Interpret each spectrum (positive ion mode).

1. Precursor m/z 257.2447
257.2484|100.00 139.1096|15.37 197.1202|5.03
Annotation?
Best ion formula, uncertain: C16H33O2+. This scan alone may not settle the call. (p = 0.73). RT = 1.7 min.
Structure candidates for C16H32O2 [M+H]+, most likely first: Butyl laurate, CCCCCCCCCCCC(=O)OCCCC, p=0.27; other, p=0.73
Fragment ions: 257.2484 C16H33O2+ precursor; 139.1096 C9H15O+ loss of C7H18O

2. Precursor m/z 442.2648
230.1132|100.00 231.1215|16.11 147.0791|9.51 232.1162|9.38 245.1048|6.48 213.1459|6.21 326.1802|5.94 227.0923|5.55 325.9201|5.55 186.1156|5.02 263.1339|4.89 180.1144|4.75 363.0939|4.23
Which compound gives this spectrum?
Ion C20H36N5O6+, likely [M+H]+ of C20H35N5O6; structure open. This scan alone may not settle the call. (p = 0.75). RT = 1.7 min.
Structure candidates for C20H35N5O6 [M+H]+, most likely first: CCC(C)C(N)C(=O)NC(C(=O)N1CCCC1C(=O)NC(CC(N)=O)C(=O)O)C(C)C (in silico), p=0.08; CC(C)CC(N)C(=O)NC(C(=O)N1CCCC1C(=O)NC(CC(N)=O)C(=O)O)C(C)C (in silico), p=0.04; other, p=0.88
Fragment ions: 326.1802 C14H24N5O4+ loss of C6H12O2; 263.1339 C9H19N4O5+ loss of C11H17NO; 230.1132 C9H16N3O4+; 147.0791 C10H11O+

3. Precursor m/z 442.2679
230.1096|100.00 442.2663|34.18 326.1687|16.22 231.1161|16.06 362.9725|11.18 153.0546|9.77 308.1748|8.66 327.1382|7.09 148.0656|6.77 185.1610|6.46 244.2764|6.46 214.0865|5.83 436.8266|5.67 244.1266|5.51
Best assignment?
Ion C20H36N5O6+, likely [M+H]+ of C20H35N5O6; structure open. This scan alone may not settle the call. (p = 0.74). RT = 1.8 min.
Structure candidates for C20H35N5O6 [M+H]+, most likely first: CCC(C)C(N)C(=O)NC(C(=O)N1CCCC1C(=O)NC(CC(N)=O)C(=O)O)C(C)C (in silico), p=0.08; CC(C)CC(N)C(=O)NC(C(=O)N1CCCC1C(=O)NC(CC(N)=O)C(=O)O)C(C)C (in silico), p=0.04; other, p=0.88
Fragment ions: 442.2663 C20H36N5O6+ precursor; 326.1687 C15H24N3O5+ loss of C5H12N2O; 308.1748 C19H22N3O+ loss of CH14N2O5; 214.0865 C13H12NO2+; 153.0546 C8H9O3+

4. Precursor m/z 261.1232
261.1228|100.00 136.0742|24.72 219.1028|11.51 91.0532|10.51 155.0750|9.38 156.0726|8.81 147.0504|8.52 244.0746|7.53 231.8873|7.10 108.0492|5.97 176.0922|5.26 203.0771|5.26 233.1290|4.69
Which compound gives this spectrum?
Composition C14H17N2O3+; not identified further. This scan alone may not settle the call. (p = 0.95). RT = 1.8 min.
Structure candidates for C14H16N2O3 [M+H]+, most likely first: cyclo(tyrosyl-prolyl), O=C1NC(Cc2ccc(O)cc2)C(=O)N2CCCC12, p=0.30; other, p=0.70
Fragment ions: 261.1228 C14H17N2O3+ precursor; 233.1290 C13H17N2O2+ loss of CO; 219.1028 C13H15O3+ loss of CH2N2; 136.0742 C8H10NO+ loss of C6H7NO2; 91.0532 C7H7+ loss of C7H10N2O3

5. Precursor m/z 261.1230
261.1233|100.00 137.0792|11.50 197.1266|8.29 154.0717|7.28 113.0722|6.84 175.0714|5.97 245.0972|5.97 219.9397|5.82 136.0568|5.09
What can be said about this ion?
Composition C14H17N2O3+; not identified further. This scan alone may not settle the call. RT = 1.8 min

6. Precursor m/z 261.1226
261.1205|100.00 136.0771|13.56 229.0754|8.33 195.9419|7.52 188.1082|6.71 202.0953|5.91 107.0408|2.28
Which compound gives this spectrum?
Composition C14H17N2O3+; not identified further. This scan alone may not settle the call. RT = 1.8 min

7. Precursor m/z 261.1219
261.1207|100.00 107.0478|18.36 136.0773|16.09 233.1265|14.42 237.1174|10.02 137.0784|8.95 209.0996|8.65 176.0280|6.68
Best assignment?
Tentatively cyclo(tyrosyl-prolyl), O=C1NC(Cc2ccc(O)cc2)C(=O)N2CCCC12 or a related isomer (C14H16N2O3, [M+H]+). RT = 1.8 min

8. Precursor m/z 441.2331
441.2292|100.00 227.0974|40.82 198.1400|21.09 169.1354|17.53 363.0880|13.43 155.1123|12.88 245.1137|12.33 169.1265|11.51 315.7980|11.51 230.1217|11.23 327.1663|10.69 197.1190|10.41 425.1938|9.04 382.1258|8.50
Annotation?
Composition C20H33N4O7+; not identified further. This scan alone may not settle the call. RT = 1.8 min

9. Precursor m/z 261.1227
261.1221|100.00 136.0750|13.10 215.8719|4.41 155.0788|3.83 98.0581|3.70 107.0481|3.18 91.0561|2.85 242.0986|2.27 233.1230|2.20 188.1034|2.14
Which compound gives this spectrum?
Tentatively cyclo(tyrosyl-prolyl), O=C1NC(Cc2ccc(O)cc2)C(=O)N2CCCC12 or a related isomer (C14H16N2O3, [M+H]+). Likely class: Carboxylic acids and derivatives. This scan alone may not settle the call. (p = 0.56). RT = 1.9 min.
Structure candidates for C14H16N2O3 [M+H]+, most likely first: cyclo(tyrosyl-prolyl), O=C1NC(Cc2ccc(O)cc2)C(=O)N2CCCC12, p=0.35; other, p=0.65
Fragment ions: 261.1221 C14H17N2O3+ precursor; 136.0750 C8H10NO+ loss of C6H7NO2; 107.0481 C7H7O+ loss of C7H10N2O2; 98.0581 C5H8NO+ loss of C9H9NO2

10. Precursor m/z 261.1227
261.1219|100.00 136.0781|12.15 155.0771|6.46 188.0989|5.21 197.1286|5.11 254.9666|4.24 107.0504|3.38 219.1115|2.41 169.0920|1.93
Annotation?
Composition C14H17N2O3+; not identified further. RT = 1.9 min

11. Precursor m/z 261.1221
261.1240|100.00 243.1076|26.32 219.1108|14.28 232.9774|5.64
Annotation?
Composition C14H17N2O3+; not identified further. This scan alone may not settle the call. RT = 2.1 min

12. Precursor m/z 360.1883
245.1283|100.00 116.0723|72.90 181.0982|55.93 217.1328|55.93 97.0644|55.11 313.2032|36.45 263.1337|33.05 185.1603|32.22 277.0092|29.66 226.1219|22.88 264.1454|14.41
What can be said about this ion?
Best ion formula, uncertain: C19H26N3O4+. (p = 0.57). RT = 2.1 min.
Structure candidates for C19H25N3O4 [M+H]+, most likely first: Pro-Phe-Pro, O=C(NC(Cc1ccccc1)C(=O)N1CCCC1C(=O)O)C1CCCN1, p=0.46; other, p=0.54
Fragment ions: 245.1283 C14H17N2O2+ loss of C5H9NO2; 226.1219 C15H16NO+ loss of C4H10N2O3; 217.1328 C13H17N2O+ loss of C6H9NO3; 181.0982 C9H13N2O2+ loss of C10H13NO2; 97.0644 C6H9O+

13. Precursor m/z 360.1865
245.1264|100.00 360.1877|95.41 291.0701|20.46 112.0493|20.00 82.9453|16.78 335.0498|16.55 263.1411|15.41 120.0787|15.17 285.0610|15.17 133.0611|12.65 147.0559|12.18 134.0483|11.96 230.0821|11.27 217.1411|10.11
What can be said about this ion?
Tentatively Pro-Phe-Pro, O=C(NC(Cc1ccccc1)C(=O)N1CCCC1C(=O)O)C1CCCN1 or a related isomer (C19H25N3O4, [M+H]+). Likely class: Polypeptides. This scan alone may not settle the call. (p = 0.65). RT = 2.2 min.
Structure candidates for C19H25N3O4 [M+H]+, most likely first: Pro-Phe-Pro, O=C(NC(Cc1ccccc1)C(=O)N1CCCC1C(=O)O)C1CCCN1, p=0.65; Phe-Pro-Pro, NC(Cc1ccccc1)C(=O)N1CCCC1C(=O)N1CCCC1C(=O)O, p=0.07; other, p=0.28
Fragment ions: 360.1877 C19H26N3O4+ precursor; 245.1264 C14H17N2O2+ loss of C5H9NO2; 230.0821 C13H12NO3+ loss of C6H14N2O; 147.0559 C8H7N2O+; 133.0611 C4H9N2O3+; 120.0787 C8H10N+; 112.0493 C4H6N3O+

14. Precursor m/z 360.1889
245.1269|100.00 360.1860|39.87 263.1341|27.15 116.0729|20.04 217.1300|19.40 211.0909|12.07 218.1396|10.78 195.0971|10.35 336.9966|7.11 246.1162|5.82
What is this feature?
Tentatively Pro-Phe-Pro, O=C(NC(Cc1ccccc1)C(=O)N1CCCC1C(=O)O)C1CCCN1 or a related isomer (C19H25N3O4, [M+H]+). Likely class: Polypeptides. (p = 0.69). RT = 2.2 min.
Structure candidates for C19H25N3O4 [M+H]+, most likely first: Pro-Phe-Pro, O=C(NC(Cc1ccccc1)C(=O)N1CCCC1C(=O)O)C1CCCN1, p=0.69; Phe-Pro-Pro, NC(Cc1ccccc1)C(=O)N1CCCC1C(=O)N1CCCC1C(=O)O, p=0.08; other, p=0.23
Fragment ions: 245.1269 C14H17N2O2+ loss of C5H9NO2; 218.1396 C10H20NO4+ loss of C9H6N2

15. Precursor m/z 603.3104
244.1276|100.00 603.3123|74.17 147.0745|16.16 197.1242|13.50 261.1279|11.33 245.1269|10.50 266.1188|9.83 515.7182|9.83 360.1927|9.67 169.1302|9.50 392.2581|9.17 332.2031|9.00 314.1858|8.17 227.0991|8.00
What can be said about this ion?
Ion C29H43N6O8+, likely [M+H]+ of C29H42N6O8; structure open. (p = 0.72). RT = 2.2 min.
Structure candidates for C29H42N6O8 [M+H]+, most likely first: CC(C)C(N)C(=O)N1CCCC1C(=O)NC(Cc1ccc(O)cc1)C(=O)N1CCCC1C(=O)NC(CCC(N)=O)C(=O)O, p=0.43; CC(C)C(NC(=O)C1CCCN1)C(=O)NC(Cc1ccc(O)cc1)C(=O)NC(CCC(N)=O)C(=O)N1CCCC1C(=O)O (in silico), p=0.03; other, p=0.54
Fragment ions: 603.3123 C29H43N6O8+ precursor; 392.2581 C26H34NO2+; 266.1188 C17H16NO2+; 245.1269 C14H17N2O2+; 244.1276 C10H18N3O4+; 197.1242 C5H17N4O4+

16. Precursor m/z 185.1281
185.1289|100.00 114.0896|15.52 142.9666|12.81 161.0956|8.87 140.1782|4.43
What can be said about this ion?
Best ion formula, uncertain: C9H17N2O2+. RT = 2.3 min

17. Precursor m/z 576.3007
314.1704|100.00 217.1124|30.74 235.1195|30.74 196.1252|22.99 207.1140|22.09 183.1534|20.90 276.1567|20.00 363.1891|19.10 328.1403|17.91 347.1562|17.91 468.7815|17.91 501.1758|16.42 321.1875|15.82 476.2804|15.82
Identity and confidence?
No annotation. RT = 2.3 min

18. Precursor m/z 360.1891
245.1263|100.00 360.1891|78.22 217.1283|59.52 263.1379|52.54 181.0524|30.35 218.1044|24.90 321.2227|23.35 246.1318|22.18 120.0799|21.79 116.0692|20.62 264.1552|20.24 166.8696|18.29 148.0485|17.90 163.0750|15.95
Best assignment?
Tentatively Pro-Phe-Pro, O=C(NC(Cc1ccccc1)C(=O)N1CCCC1C(=O)O)C1CCCN1 or a related isomer (C19H25N3O4, [M+H]+). Likely class: Polypeptides. (p = 0.65). RT = 2.3 min.
Structure candidates for C19H25N3O4 [M+H]+, most likely first: Pro-Phe-Pro, O=C(NC(Cc1ccccc1)C(=O)N1CCCC1C(=O)O)C1CCCN1, p=0.65; Phe-Pro-Pro, NC(Cc1ccccc1)C(=O)N1CCCC1C(=O)N1CCCC1C(=O)O, p=0.08; other, p=0.27
Fragment ions: 360.1891 C19H26N3O4+ precursor; 263.1379 C14H19N2O3+ loss of C5H7NO; 245.1263 C14H17N2O2+ loss of C5H9NO2; 163.0750 C10H11O2+ loss of C9H15N3O2; 148.0485 C7H6N3O+; 120.0799 C8H10N+; 116.0692 C5H10NO2+

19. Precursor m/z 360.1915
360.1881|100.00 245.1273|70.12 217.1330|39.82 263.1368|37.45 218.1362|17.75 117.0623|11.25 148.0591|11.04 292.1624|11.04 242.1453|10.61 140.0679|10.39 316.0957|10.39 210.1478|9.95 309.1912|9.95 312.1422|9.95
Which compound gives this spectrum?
Tentatively Pro-Phe-Pro, O=C(NC(Cc1ccccc1)C(=O)N1CCCC1C(=O)O)C1CCCN1 or a related isomer (C19H25N3O4, [M+H]+). Likely class: Polypeptides. This scan alone may not settle the call. (p = 0.65). RT = 2.3 min.
Structure candidates for C19H25N3O4 [M+H]+, most likely first: Pro-Phe-Pro, O=C(NC(Cc1ccccc1)C(=O)N1CCCC1C(=O)O)C1CCCN1, p=0.65; Phe-Pro-Pro, NC(Cc1ccccc1)C(=O)N1CCCC1C(=O)N1CCCC1C(=O)O, p=0.07; other, p=0.28
Fragment ions: 360.1881 C19H26N3O4+ precursor; 292.1624 C15H22N3O3+ loss of C4H4O; 263.1368 C14H19N2O3+ loss of C5H7NO; 245.1273 C14H17N2O2+ loss of C5H9NO2; 217.1330 C13H17N2O+ loss of C6H9NO3; 210.1478 C12H20NO2+ loss of C7H6N2O2; 148.0591 C5H10NO4+

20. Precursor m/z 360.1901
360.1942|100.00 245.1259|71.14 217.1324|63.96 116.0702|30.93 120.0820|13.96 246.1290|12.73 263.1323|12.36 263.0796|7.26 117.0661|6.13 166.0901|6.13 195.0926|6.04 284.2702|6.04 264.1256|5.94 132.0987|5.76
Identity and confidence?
Tentatively Pro-Phe-Pro, O=C(NC(Cc1ccccc1)C(=O)N1CCCC1C(=O)O)C1CCCN1 or a related isomer (C19H25N3O4, [M+H]+). Likely class: Polypeptides. (p = 0.67). RT = 2.3 min.
Structure candidates for C19H25N3O4 [M+H]+, most likely first: Pro-Phe-Pro, O=C(NC(Cc1ccccc1)C(=O)N1CCCC1C(=O)O)C1CCCN1, p=0.67; Phe-Pro-Pro, NC(Cc1ccccc1)C(=O)N1CCCC1C(=O)N1CCCC1C(=O)O, p=0.08; other, p=0.25
Fragment ions: 360.1942 C19H26N3O4+ precursor; 245.1259 C14H17N2O2+ loss of C5H9NO2; 217.1324 C13H17N2O+ loss of C6H9NO3; 195.0926 C13H11N2+ loss of C6H15NO4; 120.0820 C8H10N+; 117.0661 C4H9N2O2+; 116.0702 C5H10NO2+

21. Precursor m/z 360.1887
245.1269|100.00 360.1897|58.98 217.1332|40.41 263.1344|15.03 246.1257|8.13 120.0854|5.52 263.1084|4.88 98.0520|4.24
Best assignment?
Tentatively Pro-Phe-Pro, O=C(NC(Cc1ccccc1)C(=O)N1CCCC1C(=O)O)C1CCCN1 or a related isomer (C19H25N3O4, [M+H]+). Likely class: Polypeptides. (p = 0.69). RT = 2.3 min.
Structure candidates for C19H25N3O4 [M+H]+, most likely first: Pro-Phe-Pro, O=C(NC(Cc1ccccc1)C(=O)N1CCCC1C(=O)O)C1CCCN1, p=0.69; Phe-Pro-Pro, NC(Cc1ccccc1)C(=O)N1CCCC1C(=O)N1CCCC1C(=O)O, p=0.08; other, p=0.23
Fragment ions: 263.1084 C18H15O2+ loss of CH11N3O2; 246.1257 C18H16N+ loss of CH10N2O4; 245.1269 C14H17N2O2+ loss of C5H9NO2; 217.1332 C13H17N2O+ loss of C6H9NO3

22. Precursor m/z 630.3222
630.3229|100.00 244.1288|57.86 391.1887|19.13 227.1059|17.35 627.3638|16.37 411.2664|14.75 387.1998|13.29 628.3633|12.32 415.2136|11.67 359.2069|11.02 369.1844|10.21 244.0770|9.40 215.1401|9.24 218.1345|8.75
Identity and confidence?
Ion C30H44N7O8+, likely [M+H]+ of C30H43N7O8; structure open. This scan alone may not settle the call. (p = 0.82). RT = 2.3 min.
Structure candidates for C30H43N7O8 [M+H]+, most likely first: NCCCCC(NC(=O)C1CCC(=O)N1)C(=O)NC(Cc1ccccc1)C(=O)N1CCCC1C(=O)NC(CCC(N)=O)C(=O)O (in silico), p=0.17; other, p=0.83
Fragment ions: 630.3229 C30H44N7O8+ precursor; 369.1844 C15H25N6O5+; 227.1059 C15H15O2+

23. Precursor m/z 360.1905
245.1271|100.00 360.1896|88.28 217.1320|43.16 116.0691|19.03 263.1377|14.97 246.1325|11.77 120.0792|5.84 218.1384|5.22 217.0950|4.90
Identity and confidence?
[M+H]+ of C19H25N3O4; probably Pro-Phe-Pro, O=C(NC(Cc1ccccc1)C(=O)N1CCCC1C(=O)O)C1CCCN1 or a near isomer. Likely class: Polypeptides. (p = 0.71). RT = 2.4 min.
Structure candidates for C19H25N3O4 [M+H]+, most likely first: Pro-Phe-Pro, O=C(NC(Cc1ccccc1)C(=O)N1CCCC1C(=O)O)C1CCCN1, p=0.71; Phe-Pro-Pro, NC(Cc1ccccc1)C(=O)N1CCCC1C(=O)N1CCCC1C(=O)O, p=0.08; other, p=0.21
Fragment ions: 360.1896 C19H26N3O4+ precursor; 263.1377 C14H19N2O3+ loss of C5H7NO; 245.1271 C14H17N2O2+ loss of C5H9NO2; 217.1320 C13H17N2O+ loss of C6H9NO3; 217.0950 C12H13N2O2+ loss of C7H13NO2; 120.0792 C8H10N+; 116.0691 C5H10NO2+

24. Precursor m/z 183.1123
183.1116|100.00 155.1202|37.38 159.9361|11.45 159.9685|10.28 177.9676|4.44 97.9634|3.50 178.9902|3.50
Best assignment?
Composition C9H15N2O2+; not identified further. This scan alone may not settle the call. RT = 2.4 min

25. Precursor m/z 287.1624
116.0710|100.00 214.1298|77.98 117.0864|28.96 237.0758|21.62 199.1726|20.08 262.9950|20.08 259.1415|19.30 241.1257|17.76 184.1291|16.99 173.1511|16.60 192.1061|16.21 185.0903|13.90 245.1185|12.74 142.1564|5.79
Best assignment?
Best ion formula, uncertain: C13H23N2O5+. This scan alone may not settle the call. (p = 0.69). RT = 2.4 min.
Fragment ions: 185.0903 C8H13N2O3+ loss of C5H10O2; 173.1511 C10H21O2+ loss of C3H2N2O3; 116.0710 C5H10NO2+ loss of C8H13NO3

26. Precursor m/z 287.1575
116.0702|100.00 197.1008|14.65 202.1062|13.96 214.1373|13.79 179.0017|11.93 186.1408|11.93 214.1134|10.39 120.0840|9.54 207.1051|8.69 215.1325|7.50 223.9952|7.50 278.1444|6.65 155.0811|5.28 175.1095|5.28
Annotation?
Best ion formula, uncertain: C13H23N2O5+. This scan alone may not settle the call. (p = 0.70). RT = 2.4 min.
Fragment ions: 202.1062 C9H16NO4+ loss of C4H7NO; 175.1095 C12H15O+ loss of CH8N2O4; 155.0811 C7H11N2O2+ loss of C6H12O3; 116.0702 C5H10NO2+ loss of C8H13NO3

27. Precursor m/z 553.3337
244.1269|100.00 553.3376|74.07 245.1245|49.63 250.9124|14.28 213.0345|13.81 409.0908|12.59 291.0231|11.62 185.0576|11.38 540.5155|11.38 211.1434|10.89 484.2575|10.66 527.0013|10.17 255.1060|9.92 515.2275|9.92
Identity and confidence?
Ion C26H45N6O7+, likely [M+H]+ of C26H44N6O7; structure open. This scan alone may not settle the call. (p = 0.70). RT = 2.4 min.
Structure candidates for C26H44N6O7 [M+H]+, most likely first: CC(C)CC(N)C(=O)N1CCCC1C(=O)NC(C(=O)N1CCCC1C(=O)NC(CCC(N)=O)C(=O)O)C(C)C, p=0.24; other, p=0.76
Fragment ions: 553.3376 C26H45N6O7+ precursor; 245.1245 C9H17N4O4+; 211.1434 C11H19N2O2+

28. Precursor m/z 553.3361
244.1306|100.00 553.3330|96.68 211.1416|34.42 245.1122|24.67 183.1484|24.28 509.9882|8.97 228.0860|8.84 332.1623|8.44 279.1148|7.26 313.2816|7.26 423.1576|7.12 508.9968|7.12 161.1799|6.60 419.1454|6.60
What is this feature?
Best ion formula, uncertain: C26H45N6O7+. This scan alone may not settle the call. (p = 0.71). RT = 2.4 min.
Structure candidates for C26H44N6O7 [M+H]+, most likely first: CC(C)CC(N)C(=O)N1CCCC1C(=O)NC(C(=O)N1CCCC1C(=O)NC(CCC(N)=O)C(=O)O)C(C)C, p=0.24; other, p=0.76
Fragment ions: 553.3330 C26H45N6O7+ precursor; 332.1623 C17H22N3O4+; 313.2816 C18H37N2O2+; 183.1484 C10H19N2O+

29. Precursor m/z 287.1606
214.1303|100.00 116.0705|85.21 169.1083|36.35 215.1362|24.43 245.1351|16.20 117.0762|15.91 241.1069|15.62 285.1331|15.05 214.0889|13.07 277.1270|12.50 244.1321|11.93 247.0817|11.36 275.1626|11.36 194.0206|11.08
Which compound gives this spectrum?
Ion C13H23N2O5+, likely [M+H]+ of C13H22N2O5; structure open. This scan alone may not settle the call. (p = 0.70). RT = 2.5 min.
Fragment ions: 245.1351 C12H21O5+ loss of CH2N2; 241.1069 C12H17O5+ loss of CH6N2; 116.0705 C5H10NO2+ loss of C8H13NO3

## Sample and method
Organism or sample type: Staphylococcus aureus
Mass spectrometer: maXis
This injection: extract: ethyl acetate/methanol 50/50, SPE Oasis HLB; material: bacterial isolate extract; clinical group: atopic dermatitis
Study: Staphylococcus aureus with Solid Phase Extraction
